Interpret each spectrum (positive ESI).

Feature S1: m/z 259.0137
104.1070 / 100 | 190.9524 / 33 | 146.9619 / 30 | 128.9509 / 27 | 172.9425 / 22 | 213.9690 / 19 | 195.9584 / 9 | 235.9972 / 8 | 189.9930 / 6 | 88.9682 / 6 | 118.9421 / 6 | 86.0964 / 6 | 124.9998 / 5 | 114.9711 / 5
Reads as inorganic or metal-containing ion. Eluted at 0.7 min.

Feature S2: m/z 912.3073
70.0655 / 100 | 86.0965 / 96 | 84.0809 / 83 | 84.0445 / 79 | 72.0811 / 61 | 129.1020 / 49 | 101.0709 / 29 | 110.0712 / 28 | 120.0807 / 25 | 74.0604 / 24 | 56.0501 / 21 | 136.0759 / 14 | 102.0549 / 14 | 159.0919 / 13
Fragments with one fitting formula: 159.0919 C10H11N2+, 136.0759 C8H10NO+, 120.0807 C8H10N+, 110.0712 C5H8N3+, 102.0549 C4H8NO2+, 101.0709 C4H9N2O+, 86.0965 C5H12N+, 84.0809 C5H10N+, 84.0445 C4H6NO+, 74.0604 C3H8NO+, 72.0811 C4H10N+, 70.0655 C4H8N+, 56.0501 C3H6N+. Commonly read as 120.0807 (phenylalanine immonium), 110.0712 (histidine immonium), 84.0809 (lysine or pipecolate immonium), though other structures fit. Eluted at 5.9 min.

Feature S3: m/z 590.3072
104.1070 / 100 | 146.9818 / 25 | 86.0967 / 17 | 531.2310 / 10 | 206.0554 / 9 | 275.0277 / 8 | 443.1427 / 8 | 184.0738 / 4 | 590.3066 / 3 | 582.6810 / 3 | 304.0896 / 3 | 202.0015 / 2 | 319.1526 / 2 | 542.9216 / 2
Tentatively the lipid PC 18:1;O2 (C26H50NO10P, [M+Na]+). Another ion of the same compound would help confirm this. Eluted at 4.7 min.
Assigned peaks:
- 86.0967 = C5H12N+
- 104.1070 = C5H14NO+
- 146.9818 = C2H5NaO4P+
- 206.0554 = C5H14NNaO4P+
- 531.2310 = C23H41NaO10P+
- 590.3066 = precursor

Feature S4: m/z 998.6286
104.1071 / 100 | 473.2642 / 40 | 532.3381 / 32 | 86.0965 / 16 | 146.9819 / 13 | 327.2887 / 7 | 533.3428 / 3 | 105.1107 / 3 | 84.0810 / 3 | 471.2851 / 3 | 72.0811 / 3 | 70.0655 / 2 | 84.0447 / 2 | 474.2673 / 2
Fragments with one fitting formula: 104.1071 C5H14NO+, 86.0965 C5H12N+. Commonly read as 104.1071 (choline), 86.0965 (leucine or isoleucine immonium), though other structures fit. Eluted at 6.6 min.

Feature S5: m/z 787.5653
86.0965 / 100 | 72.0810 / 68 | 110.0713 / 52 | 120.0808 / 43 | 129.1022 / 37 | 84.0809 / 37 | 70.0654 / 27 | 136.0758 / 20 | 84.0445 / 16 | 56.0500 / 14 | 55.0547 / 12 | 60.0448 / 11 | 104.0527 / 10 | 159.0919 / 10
Fragments with one fitting formula: 159.0919 C10H11N2+, 136.0758 C8H10NO+, 129.1022 C6H13N2O+, 120.0808 C8H10N+, 110.0713 C5H8N3+, 86.0965 C5H12N+, 84.0809 C5H10N+, 84.0445 C4H6NO+, 72.0810 C4H10N+, 70.0654 C4H8N+, 60.0448 C2H6NO+, 56.0500 C3H6N+, 55.0547 C4H7+. Commonly read as 136.0758 (tyrosine immonium), 120.0808 (phenylalanine immonium), 110.0713 (histidine immonium), though other structures fit. Eluted at 4.6 min.

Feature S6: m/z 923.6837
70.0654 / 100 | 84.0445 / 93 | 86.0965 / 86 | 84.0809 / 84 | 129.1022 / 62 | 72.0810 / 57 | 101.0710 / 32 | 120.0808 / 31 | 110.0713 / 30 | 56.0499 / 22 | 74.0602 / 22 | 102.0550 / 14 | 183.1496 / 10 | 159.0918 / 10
Fragments with one fitting formula: 159.0918 C10H11N2+, 129.1022 C6H13N2O+, 120.0808 C8H10N+, 110.0713 C5H8N3+, 102.0550 C4H8NO2+, 101.0710 C4H9N2O+, 86.0965 C5H12N+, 84.0809 C5H10N+, 84.0445 C4H6NO+, 74.0602 C3H8NO+, 72.0810 C4H10N+, 70.0654 C4H8N+, 56.0499 C3H6N+. Commonly read as 120.0808 (phenylalanine immonium), 110.0713 (histidine immonium), 86.0965 (leucine or isoleucine immonium), though other structures fit. Eluted at 5.5 min.

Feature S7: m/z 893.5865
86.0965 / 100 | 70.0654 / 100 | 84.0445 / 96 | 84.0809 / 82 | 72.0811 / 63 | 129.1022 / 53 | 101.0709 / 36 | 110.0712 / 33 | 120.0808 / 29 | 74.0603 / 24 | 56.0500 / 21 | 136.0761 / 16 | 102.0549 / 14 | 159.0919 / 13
Fragments with one fitting formula: 159.0919 C10H11N2+, 136.0761 C8H10NO+, 129.1022 C6H13N2O+, 120.0808 C8H10N+, 110.0712 C5H8N3+, 102.0549 C4H8NO2+, 101.0709 C4H9N2O+, 86.0965 C5H12N+, 84.0809 C5H10N+, 84.0445 C4H6NO+, 74.0603 C3H8NO+, 72.0811 C4H10N+, 70.0654 C4H8N+, 56.0500 C3H6N+. Commonly read as 136.0761 (tyrosine immonium), 120.0808 (phenylalanine immonium), 110.0712 (histidine immonium), though other structures fit. Eluted at 5.4 min.

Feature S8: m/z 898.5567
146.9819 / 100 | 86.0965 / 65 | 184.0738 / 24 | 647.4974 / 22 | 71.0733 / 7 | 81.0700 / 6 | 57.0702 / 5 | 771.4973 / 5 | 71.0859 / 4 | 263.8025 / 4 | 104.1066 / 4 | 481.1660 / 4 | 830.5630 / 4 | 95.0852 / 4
Fragments with one fitting formula: 86.0965 C5H12N+, 81.0700 C6H9+. Eluted at 7.6 min.

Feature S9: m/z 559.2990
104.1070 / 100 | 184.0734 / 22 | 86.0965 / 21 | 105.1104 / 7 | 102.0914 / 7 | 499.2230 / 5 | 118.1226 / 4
Tentatively the lipid LPC 18:2 (C26H50NO7P, [M+K]+). The selected precursor is its M+1 isotope peak. Eluted at 6.1 min.

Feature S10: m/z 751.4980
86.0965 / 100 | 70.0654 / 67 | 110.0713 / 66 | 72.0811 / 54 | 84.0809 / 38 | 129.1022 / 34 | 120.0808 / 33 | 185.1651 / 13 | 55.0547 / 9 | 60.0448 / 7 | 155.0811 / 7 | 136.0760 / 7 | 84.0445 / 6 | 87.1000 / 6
Fragments with one fitting formula: 136.0760 C8H10NO+, 129.1022 C6H13N2O+, 120.0808 C8H10N+, 110.0713 C5H8N3+, 86.0965 C5H12N+, 84.0809 C5H10N+, 84.0445 C4H6NO+, 72.0811 C4H10N+, 70.0654 C4H8N+, 60.0448 C2H6NO+, 55.0547 C4H7+. Commonly read as 120.0808 (phenylalanine immonium), 110.0713 (histidine immonium), 86.0965 (leucine or isoleucine immonium), though other structures fit. Eluted at 4.4 min.

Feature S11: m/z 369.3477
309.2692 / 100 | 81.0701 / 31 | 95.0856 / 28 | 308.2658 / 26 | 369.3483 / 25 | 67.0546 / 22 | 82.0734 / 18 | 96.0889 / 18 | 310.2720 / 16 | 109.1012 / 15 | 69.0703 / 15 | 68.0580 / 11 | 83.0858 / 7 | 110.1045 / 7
Fragments with one fitting formula: 109.1012 C8H13+, 95.0856 C7H11+, 83.0858 C6H11+, 81.0701 C6H9+, 69.0703 C5H9+, 67.0546 C5H7+. Eluted at 6.8 min.

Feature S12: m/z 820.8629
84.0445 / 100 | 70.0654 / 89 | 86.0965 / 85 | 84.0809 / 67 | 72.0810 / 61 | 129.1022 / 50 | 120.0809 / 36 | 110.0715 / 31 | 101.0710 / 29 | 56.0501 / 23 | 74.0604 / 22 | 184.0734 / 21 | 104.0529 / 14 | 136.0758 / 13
Fragments with one fitting formula: 136.0758 C8H10NO+, 129.1022 C6H13N2O+, 120.0809 C8H10N+, 110.0715 C5H8N3+, 101.0710 C4H9N2O+, 86.0965 C5H12N+, 84.0809 C5H10N+, 84.0445 C4H6NO+, 74.0604 C3H8NO+, 72.0810 C4H10N+, 70.0654 C4H8N+, 56.0501 C3H6N+. Commonly read as 120.0809 (phenylalanine immonium), 110.0715 (histidine immonium), 84.0809 (lysine or pipecolate immonium), though other structures fit. Eluted at 5.5 min.

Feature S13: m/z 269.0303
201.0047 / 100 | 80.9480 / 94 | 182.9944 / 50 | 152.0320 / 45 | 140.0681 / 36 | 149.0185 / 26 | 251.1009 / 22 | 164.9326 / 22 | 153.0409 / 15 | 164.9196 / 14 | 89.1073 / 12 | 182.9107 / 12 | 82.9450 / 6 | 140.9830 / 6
Unassigned. Eluted at 0.4 min.

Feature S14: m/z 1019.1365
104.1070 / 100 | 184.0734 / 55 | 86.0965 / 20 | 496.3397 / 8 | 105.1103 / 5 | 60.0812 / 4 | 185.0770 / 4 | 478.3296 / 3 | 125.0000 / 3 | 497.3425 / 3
Fragments with one fitting formula: 104.1070 C5H14NO+, 86.0965 C5H12N+. Commonly read as 104.1070 (choline), though other structures fit. Eluted at 6.3 min.

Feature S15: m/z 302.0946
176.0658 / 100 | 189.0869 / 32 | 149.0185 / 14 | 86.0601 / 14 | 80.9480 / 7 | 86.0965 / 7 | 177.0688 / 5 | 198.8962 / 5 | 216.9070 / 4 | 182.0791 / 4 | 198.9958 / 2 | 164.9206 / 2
Fragments with one fitting formula: 86.0965 C5H12N+, 86.0601 C4H8NO+. Eluted at 0.4 min.

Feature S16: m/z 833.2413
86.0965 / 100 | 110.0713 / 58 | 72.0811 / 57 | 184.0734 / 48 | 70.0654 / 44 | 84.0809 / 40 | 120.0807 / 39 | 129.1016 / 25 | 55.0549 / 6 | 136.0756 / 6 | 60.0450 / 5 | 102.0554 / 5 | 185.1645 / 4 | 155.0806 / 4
Fragments with one fitting formula: 136.0756 C8H10NO+, 120.0807 C8H10N+, 110.0713 C5H8N3+, 86.0965 C5H12N+, 84.0809 C5H10N+, 72.0811 C4H10N+, 70.0654 C4H8N+, 55.0549 C4H7+. Commonly read as 120.0807 (phenylalanine immonium), 110.0713 (histidine immonium), 84.0809 (lysine or pipecolate immonium), though other structures fit. Eluted at 4.9 min.

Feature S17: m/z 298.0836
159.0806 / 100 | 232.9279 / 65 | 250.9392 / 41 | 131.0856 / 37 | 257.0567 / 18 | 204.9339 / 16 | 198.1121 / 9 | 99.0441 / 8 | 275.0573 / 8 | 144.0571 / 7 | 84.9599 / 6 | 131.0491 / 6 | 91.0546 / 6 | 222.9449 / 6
Fragments with one fitting formula: 131.0856 C10H11+, 99.0441 C5H7O2+, 91.0546 C7H7+. Eluted at 4.1 min.

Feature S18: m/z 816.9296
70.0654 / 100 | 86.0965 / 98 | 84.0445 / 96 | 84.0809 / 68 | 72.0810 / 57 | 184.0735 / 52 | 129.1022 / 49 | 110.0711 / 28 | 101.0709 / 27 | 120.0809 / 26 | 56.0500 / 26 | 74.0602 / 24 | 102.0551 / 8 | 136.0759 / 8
Fragments with one fitting formula: 136.0759 C8H10NO+, 129.1022 C6H13N2O+, 120.0809 C8H10N+, 110.0711 C5H8N3+, 102.0551 C4H8NO2+, 101.0709 C4H9N2O+, 86.0965 C5H12N+, 84.0809 C5H10N+, 84.0445 C4H6NO+, 74.0602 C3H8NO+, 72.0810 C4H10N+, 70.0654 C4H8N+, 56.0500 C3H6N+. Commonly read as 120.0809 (phenylalanine immonium), 110.0711 (histidine immonium), 84.0809 (lysine or pipecolate immonium), though other structures fit. Eluted at 5.7 min.

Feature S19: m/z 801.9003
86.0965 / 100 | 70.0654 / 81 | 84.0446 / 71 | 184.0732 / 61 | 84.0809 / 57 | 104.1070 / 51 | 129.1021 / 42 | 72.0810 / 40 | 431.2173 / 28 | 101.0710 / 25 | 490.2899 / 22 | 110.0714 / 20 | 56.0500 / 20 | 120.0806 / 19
Fragments with one fitting formula: 129.1021 C6H13N2O+, 120.0806 C8H10N+, 110.0714 C5H8N3+, 104.1070 C5H14NO+, 101.0710 C4H9N2O+, 86.0965 C5H12N+, 84.0809 C5H10N+, 84.0446 C4H6NO+, 72.0810 C4H10N+, 70.0654 C4H8N+, 56.0500 C3H6N+. Commonly read as 120.0806 (phenylalanine immonium), 110.0714 (histidine immonium), 104.1070 (choline), though other structures fit. Eluted at 5.6 min.

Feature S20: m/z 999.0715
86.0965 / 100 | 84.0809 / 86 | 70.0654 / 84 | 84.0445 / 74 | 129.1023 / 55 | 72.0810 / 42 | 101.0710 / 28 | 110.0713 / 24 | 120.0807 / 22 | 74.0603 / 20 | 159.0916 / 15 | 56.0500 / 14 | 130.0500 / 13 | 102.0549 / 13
Fragments with one fitting formula: 159.0916 C10H11N2+, 130.0500 C5H8NO3+, 129.1023 C6H13N2O+, 120.0807 C8H10N+, 110.0713 C5H8N3+, 102.0549 C4H8NO2+, 101.0710 C4H9N2O+, 86.0965 C5H12N+, 84.0809 C5H10N+, 84.0445 C4H6NO+, 74.0603 C3H8NO+, 72.0810 C4H10N+, 70.0654 C4H8N+, 56.0500 C3H6N+. Commonly read as 120.0807 (phenylalanine immonium), 110.0713 (histidine immonium), 84.0809 (lysine or pipecolate immonium), though other structures fit. Eluted at 5.6 min.

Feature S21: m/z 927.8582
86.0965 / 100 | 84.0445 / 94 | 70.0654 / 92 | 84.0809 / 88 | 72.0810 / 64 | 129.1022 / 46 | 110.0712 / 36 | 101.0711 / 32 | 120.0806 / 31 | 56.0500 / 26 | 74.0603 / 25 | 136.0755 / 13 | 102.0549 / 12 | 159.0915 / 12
Fragments with one fitting formula: 159.0915 C10H11N2+, 136.0755 C8H10NO+, 129.1022 C6H13N2O+, 120.0806 C8H10N+, 110.0712 C5H8N3+, 102.0549 C4H8NO2+, 101.0711 C4H9N2O+, 86.0965 C5H12N+, 84.0809 C5H10N+, 84.0445 C4H6NO+, 74.0603 C3H8NO+, 72.0810 C4H10N+, 70.0654 C4H8N+, 56.0500 C3H6N+. Commonly read as 120.0806 (phenylalanine immonium), 110.0712 (histidine immonium), 84.0809 (lysine or pipecolate immonium), though other structures fit. Eluted at 5.4 min.

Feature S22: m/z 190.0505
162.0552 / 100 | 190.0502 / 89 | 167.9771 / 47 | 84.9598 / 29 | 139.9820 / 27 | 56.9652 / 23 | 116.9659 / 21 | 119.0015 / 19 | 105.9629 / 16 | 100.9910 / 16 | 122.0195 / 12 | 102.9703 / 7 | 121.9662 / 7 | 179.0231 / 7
Likely Kynurenic acid, O=C(O)c1cc(=O)c2ccccc2[nH]1 (C10H7NO3, [M+H]+). Eluted at 1.2 min.

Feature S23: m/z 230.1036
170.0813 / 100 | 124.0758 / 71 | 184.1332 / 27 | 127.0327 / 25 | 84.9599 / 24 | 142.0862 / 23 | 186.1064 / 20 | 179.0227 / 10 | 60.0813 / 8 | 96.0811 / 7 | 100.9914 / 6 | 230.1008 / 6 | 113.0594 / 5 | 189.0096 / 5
Tentative composition C10H16NO5+. Eluted at 3.0 min.
Assigned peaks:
- 60.0813 = C3H10N+
- 96.0811 = C6H10N+
- 113.0594 = C6H9O2+
- 124.0758 = C7H10NO+
- 142.0862 = C7H12NO2+
- 170.0813 = C8H12NO3+
- 230.1008 = precursor

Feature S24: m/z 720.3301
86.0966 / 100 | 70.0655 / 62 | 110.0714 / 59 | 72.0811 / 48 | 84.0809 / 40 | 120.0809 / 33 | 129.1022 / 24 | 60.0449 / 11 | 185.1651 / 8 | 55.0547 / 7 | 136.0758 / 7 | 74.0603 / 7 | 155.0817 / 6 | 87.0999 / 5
Fragments with one fitting formula: 155.0817 C7H11N2O2+, 136.0758 C8H10NO+, 129.1022 C6H13N2O+, 120.0809 C8H10N+, 110.0714 C5H8N3+, 86.0966 C5H12N+, 84.0809 C5H10N+, 74.0603 C3H8NO+, 72.0811 C4H10N+, 70.0655 C4H8N+, 60.0449 C2H6NO+, 55.0547 C4H7+. Commonly read as 120.0809 (phenylalanine immonium), 110.0714 (histidine immonium), 86.0966 (leucine or isoleucine immonium), though other structures fit. Eluted at 4.5 min.

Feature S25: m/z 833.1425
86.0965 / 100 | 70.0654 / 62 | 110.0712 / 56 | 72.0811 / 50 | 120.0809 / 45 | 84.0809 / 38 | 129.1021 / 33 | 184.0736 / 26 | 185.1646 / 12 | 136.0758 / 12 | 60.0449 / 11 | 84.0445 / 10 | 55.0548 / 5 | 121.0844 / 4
Fragments with one fitting formula: 136.0758 C8H10NO+, 129.1021 C6H13N2O+, 120.0809 C8H10N+, 110.0712 C5H8N3+, 86.0965 C5H12N+, 84.0809 C5H10N+, 84.0445 C4H6NO+, 72.0811 C4H10N+, 70.0654 C4H8N+, 60.0449 C2H6NO+. Commonly read as 120.0809 (phenylalanine immonium), 110.0712 (histidine immonium), 84.0809 (lysine or pipecolate immonium), though other structures fit. Eluted at 4.5 min.

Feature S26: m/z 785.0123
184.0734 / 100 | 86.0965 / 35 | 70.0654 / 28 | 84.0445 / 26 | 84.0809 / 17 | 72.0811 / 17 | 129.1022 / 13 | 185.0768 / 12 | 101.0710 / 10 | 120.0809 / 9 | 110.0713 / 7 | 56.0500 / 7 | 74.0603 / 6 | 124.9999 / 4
Fragments with one fitting formula: 129.1022 C6H13N2O+, 120.0809 C8H10N+, 110.0713 C5H8N3+, 101.0710 C4H9N2O+, 86.0965 C5H12N+, 84.0809 C5H10N+, 84.0445 C4H6NO+, 74.0603 C3H8NO+, 72.0811 C4H10N+, 70.0654 C4H8N+, 56.0500 C3H6N+. Commonly read as 84.0809 (lysine or pipecolate immonium), 84.0445 (glutamate or glutamine fragment), 70.0654 (proline immonium), though other structures fit. Eluted at 5.3 min.

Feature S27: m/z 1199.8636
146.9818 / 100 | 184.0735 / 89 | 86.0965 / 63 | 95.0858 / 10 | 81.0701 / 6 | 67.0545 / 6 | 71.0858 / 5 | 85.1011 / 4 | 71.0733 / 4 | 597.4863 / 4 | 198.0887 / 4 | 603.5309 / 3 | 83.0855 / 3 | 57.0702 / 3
Fragments with one fitting formula: 95.0858 C7H11+, 86.0965 C5H12N+, 81.0701 C6H9+, 71.0858 C5H11+, 67.0545 C5H7+. Eluted at 8.3 min.

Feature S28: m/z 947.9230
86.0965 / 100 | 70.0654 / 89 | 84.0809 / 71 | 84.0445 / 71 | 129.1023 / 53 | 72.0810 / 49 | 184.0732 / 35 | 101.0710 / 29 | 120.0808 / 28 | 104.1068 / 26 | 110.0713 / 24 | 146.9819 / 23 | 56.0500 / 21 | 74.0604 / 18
Fragments with one fitting formula: 129.1023 C6H13N2O+, 120.0808 C8H10N+, 110.0713 C5H8N3+, 104.1068 C5H14NO+, 101.0710 C4H9N2O+, 86.0965 C5H12N+, 84.0809 C5H10N+, 84.0445 C4H6NO+, 74.0604 C3H8NO+, 72.0810 C4H10N+, 70.0654 C4H8N+, 56.0500 C3H6N+. Commonly read as 120.0808 (phenylalanine immonium), 110.0713 (histidine immonium), 104.1068 (choline), though other structures fit. Eluted at 6.0 min.

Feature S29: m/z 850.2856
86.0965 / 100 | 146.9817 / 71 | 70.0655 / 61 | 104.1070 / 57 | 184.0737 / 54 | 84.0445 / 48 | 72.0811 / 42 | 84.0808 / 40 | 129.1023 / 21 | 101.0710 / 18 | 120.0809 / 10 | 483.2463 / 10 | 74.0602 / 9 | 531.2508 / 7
Fragments with one fitting formula: 129.1023 C6H13N2O+, 120.0809 C8H10N+, 104.1070 C5H14NO+, 101.0710 C4H9N2O+, 86.0965 C5H12N+, 84.0808 C5H10N+, 84.0445 C4H6NO+, 74.0602 C3H8NO+, 72.0811 C4H10N+, 70.0655 C4H8N+. Commonly read as 104.1070 (choline), 84.0808 (lysine or pipecolate immonium), 84.0445 (glutamate or glutamine fragment), though other structures fit. Eluted at 6.0 min.
